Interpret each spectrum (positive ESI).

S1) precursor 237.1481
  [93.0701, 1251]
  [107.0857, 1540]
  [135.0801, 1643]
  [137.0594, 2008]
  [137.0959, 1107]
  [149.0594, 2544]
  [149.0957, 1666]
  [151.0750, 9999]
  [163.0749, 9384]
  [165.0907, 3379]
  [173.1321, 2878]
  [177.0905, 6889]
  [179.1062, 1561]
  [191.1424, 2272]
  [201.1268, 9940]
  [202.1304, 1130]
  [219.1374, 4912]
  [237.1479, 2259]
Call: Small ions: 173.1321 C13H17+, 149.0957 C10H13O+, 137.0959 C9H13O+, 135.0801 C9H11O+, 107.0857 C8H11+, 93.0701 C7H9+. No formula scored well. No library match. Retention 54.6 min.

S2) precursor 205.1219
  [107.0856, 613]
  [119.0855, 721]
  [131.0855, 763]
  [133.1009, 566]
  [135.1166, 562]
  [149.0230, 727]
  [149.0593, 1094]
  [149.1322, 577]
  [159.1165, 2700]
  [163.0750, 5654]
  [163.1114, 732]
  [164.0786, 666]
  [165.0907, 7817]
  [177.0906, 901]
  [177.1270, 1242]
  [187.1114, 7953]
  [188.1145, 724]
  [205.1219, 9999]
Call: Small ions: 163.1114 C11H15O+, 159.1165 C12H15+, 149.1322 C11H17+, 135.1166 C10H15+, 133.1009 C10H13+, 131.0855 C10H11+, 119.0855 C9H11+, 107.0856 C8H11+. No formula scored well. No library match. Retention 54.6 min.

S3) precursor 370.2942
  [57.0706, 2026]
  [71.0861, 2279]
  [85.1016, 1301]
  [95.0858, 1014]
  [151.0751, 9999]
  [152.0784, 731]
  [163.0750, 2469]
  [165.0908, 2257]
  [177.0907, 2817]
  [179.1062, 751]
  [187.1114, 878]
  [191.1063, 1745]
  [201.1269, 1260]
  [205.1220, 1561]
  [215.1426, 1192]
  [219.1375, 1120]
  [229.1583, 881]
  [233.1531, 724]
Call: Small ions: 165.0908 C10H13O2+, 95.0858 C7H11+. No formula scored well. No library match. Retention 54.6 min.

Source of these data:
Sample origin: Aspergillus wentii
MS platform: Q Exactive
Study design: Fungal artificial chromosome mass spectrometry (FAC-MS) study in which Aspergillus species extracts are used to detect metabolites from heterologously expressed biosynthetic gene clusters. Runs cover A. aculeatus, A. terreus and A. wentii, four each.
Dataset: FAC-MS A terreus
